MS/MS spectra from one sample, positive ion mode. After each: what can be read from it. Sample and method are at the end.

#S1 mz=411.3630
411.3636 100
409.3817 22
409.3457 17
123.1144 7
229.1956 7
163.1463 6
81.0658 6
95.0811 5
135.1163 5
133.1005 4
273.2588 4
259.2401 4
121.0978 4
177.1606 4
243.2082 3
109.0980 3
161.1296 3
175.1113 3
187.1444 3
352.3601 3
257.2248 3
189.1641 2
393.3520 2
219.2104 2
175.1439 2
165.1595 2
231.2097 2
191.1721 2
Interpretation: Precursor loses H2O to 393.3520. Fragment formulas: 229.1956 C17H25+, 163.1463 C12H19+, 135.1163 C10H15+. Tentative composition C29H47O+. It comes off at 6.6 min.

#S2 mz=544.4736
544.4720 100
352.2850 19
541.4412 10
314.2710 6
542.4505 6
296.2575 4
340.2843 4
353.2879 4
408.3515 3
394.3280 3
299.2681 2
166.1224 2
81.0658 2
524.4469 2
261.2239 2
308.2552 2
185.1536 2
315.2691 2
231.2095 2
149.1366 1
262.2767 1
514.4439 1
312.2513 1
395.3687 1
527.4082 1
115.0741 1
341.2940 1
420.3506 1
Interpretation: Tentative formulas, best first: C35H62NO3+, score 0.63. Top candidate: [M+H]+ of C35H61NO3. Under C35H62NO3+: fragment formulas: 352.2850 C21H38NO3+, 296.2575 C18H34NO2+. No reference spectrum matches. It comes off at 6.6 min.

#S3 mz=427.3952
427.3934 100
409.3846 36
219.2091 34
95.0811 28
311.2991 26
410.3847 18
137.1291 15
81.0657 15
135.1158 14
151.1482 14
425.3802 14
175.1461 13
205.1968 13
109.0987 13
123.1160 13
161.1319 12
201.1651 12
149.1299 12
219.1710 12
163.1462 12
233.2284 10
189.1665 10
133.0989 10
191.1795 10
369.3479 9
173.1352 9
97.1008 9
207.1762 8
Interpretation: Precursor loses H2O to 409.3846. Peaks explained: 409.3846 C30H49+, 219.2091 C16H27+, 151.1482 C11H19+, 135.1158 C10H15+. Ion C30H51O+, likely [M+H]+ of C30H50O; structure open. It comes off at 6.6 min.

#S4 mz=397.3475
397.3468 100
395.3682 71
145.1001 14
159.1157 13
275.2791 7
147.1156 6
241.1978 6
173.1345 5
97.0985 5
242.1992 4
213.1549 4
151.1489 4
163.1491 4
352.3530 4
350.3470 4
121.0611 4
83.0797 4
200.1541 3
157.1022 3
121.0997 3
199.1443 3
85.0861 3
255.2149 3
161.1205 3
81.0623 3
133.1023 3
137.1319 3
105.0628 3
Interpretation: The ion is C28H45O+. This scan alone may not settle the call. It comes off at 6.7 min.

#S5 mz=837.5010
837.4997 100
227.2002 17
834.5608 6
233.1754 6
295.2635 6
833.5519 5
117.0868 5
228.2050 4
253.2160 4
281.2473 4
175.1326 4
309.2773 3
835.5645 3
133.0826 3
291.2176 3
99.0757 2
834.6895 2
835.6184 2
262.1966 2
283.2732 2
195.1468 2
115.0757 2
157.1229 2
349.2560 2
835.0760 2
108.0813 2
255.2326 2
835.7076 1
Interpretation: Low-mass fragments fit 157.1229 C9H17O2+, 108.0813 C7H10N+. No formula scored well. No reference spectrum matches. It comes off at 6.7 min.

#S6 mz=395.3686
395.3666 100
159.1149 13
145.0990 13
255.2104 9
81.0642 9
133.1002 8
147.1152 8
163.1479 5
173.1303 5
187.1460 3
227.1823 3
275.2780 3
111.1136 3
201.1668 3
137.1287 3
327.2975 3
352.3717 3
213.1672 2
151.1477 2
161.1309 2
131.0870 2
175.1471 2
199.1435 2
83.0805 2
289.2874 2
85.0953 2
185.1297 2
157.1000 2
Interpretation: Tentative composition C29H47+. It comes off at 6.7 min.

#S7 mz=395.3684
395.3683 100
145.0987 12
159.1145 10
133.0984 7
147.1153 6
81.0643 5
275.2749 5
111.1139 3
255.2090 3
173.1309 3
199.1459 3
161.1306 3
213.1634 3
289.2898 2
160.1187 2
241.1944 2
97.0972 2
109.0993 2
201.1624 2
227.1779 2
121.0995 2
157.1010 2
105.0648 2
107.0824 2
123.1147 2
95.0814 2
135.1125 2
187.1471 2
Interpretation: Fragments: 275.2749 C20H35+, 255.2090 C19H27+, 159.1145 C12H15+, 147.1153 C11H15+. Tentative composition C29H47+. Likely class: Steroids and steroid derivatives. It comes off at 6.7 min.
Possible structures (probability): Ikshusterol, CCC(CCC(C)C1CCC2C3C(O)C=C4CC(O)CCC4(C)C3CCC12C)C(C)C as [M+H-2H2O]+, p=19%; Stigmast-4-ene-3,6-diol, CCC(CCC(C)C1CCC2C3CC(O)C4=CC(O)CCC4(C)C3CCC12C)C(C)C as [M+H-2H2O]+, p=4%; CCC(CCC(C)C1CCC2C3C=CC4=CC=CCC4(C)C3CCC12C)C(C)C as [M+H]+, p=4%; not listed, p=73%

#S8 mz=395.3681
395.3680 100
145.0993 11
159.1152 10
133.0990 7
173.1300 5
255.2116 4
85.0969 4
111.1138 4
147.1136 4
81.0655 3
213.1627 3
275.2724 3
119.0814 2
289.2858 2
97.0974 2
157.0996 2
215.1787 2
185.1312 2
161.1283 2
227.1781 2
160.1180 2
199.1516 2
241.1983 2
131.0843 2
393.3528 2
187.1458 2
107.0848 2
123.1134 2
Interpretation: Peaks explained: 159.1152 C12H15+, 145.0993 C11H13+, 133.0990 C10H13+. Tentative composition C29H47+. Likely class: Steroids and steroid derivatives. It comes off at 6.7 min.
Possible structures (probability): Ikshusterol, CCC(CCC(C)C1CCC2C3C(O)C=C4CC(O)CCC4(C)C3CCC12C)C(C)C as [M+H-2H2O]+, p=19%; Stigmast-4-ene-3,6-diol, CCC(CCC(C)C1CCC2C3CC(O)C4=CC(O)CCC4(C)C3CCC12C)C(C)C as [M+H-2H2O]+, p=4%; CCC(CCC(C)C1CCC2C3C=CC4=CC=CCC4(C)C3CCC12C)C(C)C as [M+H]+, p=4%; not listed, p=73%

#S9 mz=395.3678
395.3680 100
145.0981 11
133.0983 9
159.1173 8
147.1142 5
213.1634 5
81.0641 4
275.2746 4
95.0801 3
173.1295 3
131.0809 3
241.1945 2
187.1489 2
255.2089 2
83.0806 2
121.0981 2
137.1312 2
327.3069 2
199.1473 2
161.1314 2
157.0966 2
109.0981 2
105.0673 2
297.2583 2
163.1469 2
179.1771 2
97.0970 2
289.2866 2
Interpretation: Precursor loses C5H8 to 327.3069. Fragment formulas: 275.2746 C20H35+, 213.1634 C16H21+, 159.1173 C12H15+. Tentative composition C29H47+. It comes off at 6.7 min.

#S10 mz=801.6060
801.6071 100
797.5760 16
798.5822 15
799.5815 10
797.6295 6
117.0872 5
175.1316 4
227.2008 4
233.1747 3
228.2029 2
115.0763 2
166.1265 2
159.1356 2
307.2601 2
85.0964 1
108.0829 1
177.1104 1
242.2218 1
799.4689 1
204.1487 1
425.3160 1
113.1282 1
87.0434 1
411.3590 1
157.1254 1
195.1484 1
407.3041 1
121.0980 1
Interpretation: Low-mass fragments fit 115.0763 C6H11O2+, 87.0434 C4H7O2+. No formula scored well. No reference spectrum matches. It comes off at 6.7 min.

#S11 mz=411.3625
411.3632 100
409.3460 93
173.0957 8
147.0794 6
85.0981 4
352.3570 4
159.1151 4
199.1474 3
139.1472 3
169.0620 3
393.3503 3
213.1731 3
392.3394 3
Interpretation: Fragment formulas: 173.0957 C12H13O+, 147.0794 C10H11O+. Tentative composition C29H47O+. It comes off at 6.8 min.

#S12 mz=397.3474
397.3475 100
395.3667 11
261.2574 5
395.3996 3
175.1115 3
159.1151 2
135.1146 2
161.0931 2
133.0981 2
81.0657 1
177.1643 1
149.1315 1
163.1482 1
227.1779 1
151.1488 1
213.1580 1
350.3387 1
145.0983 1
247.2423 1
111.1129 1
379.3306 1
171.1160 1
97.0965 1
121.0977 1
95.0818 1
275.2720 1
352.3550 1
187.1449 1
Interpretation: Assigned ions: 261.2574 C19H33+, 177.1643 C13H21+, 175.1115 C12H15O+, 159.1151 C12H15+, 149.1315 C11H17+, 135.1146 C10H15+. The ion is C28H45O+. It comes off at 6.8 min.

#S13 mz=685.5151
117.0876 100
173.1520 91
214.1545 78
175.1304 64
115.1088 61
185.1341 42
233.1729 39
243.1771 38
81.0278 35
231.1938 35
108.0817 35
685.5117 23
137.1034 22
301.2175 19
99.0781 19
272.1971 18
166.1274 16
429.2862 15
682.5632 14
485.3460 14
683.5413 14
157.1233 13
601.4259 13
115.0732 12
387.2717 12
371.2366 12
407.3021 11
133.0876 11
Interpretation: Low-mass fragments fit 157.1233 C9H17O2+, 108.0817 C7H10N+. No formula scored well. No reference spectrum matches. It comes off at 6.8 min.

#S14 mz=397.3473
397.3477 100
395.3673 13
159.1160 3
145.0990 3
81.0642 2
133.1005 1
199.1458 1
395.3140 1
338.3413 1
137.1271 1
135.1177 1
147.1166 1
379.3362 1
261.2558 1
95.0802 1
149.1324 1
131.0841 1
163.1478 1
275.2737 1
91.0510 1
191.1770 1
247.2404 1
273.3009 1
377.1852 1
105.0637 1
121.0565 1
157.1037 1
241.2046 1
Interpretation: Peaks explained: 159.1160 C12H15+, 145.0990 C11H13+, 133.1005 C10H13+. Tentative composition C28H45O+. It comes off at 6.9 min.

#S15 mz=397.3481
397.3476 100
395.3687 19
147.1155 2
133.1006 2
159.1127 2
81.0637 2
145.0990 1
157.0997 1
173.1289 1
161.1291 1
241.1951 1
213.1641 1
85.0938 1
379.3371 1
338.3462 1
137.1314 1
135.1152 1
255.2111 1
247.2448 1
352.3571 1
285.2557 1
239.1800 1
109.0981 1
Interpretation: The ion is C28H45O+. This scan alone may not settle the call. It comes off at 6.9 min.

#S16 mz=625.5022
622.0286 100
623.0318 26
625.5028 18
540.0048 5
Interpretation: The ion is C35H70NaO7+. Another ion of the same compound would help confirm this. Some main peaks are unassigned, so the spectrum may be mixed. It comes off at 6.9 min.

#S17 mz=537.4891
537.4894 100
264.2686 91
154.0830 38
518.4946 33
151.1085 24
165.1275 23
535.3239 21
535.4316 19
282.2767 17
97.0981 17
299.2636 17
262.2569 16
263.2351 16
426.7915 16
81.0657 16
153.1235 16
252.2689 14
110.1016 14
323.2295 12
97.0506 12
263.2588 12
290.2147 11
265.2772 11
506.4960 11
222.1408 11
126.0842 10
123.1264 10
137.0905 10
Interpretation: Tentative composition C34H65O4+. Another ion of the same compound would help confirm this. Some main peaks are unassigned, so the spectrum may be mixed. It comes off at 6.9 min.

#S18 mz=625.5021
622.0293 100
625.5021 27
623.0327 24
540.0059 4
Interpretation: The ion is C35H70NaO7+. Another ion of the same compound would help confirm this. Some main peaks are unassigned, so the spectrum may be mixed. It comes off at 6.9 min.

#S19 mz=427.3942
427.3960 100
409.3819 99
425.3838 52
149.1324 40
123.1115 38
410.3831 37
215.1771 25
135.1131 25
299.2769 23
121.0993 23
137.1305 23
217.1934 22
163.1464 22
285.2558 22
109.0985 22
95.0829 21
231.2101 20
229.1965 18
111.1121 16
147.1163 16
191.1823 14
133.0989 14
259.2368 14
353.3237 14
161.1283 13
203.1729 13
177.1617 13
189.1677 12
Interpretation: Precursor loses H2O to 409.3819. Peaks explained: 409.3819 C30H49+, 149.1324 C11H17+. Ion C30H51O+, likely [M+H]+ of C30H50O; structure open. It comes off at 6.9 min.

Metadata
Species: Homo sapiens
Mass spectrometer: maXis
Material: skin
Clinical group: healthy
Project: DrugMetabolism
Tags: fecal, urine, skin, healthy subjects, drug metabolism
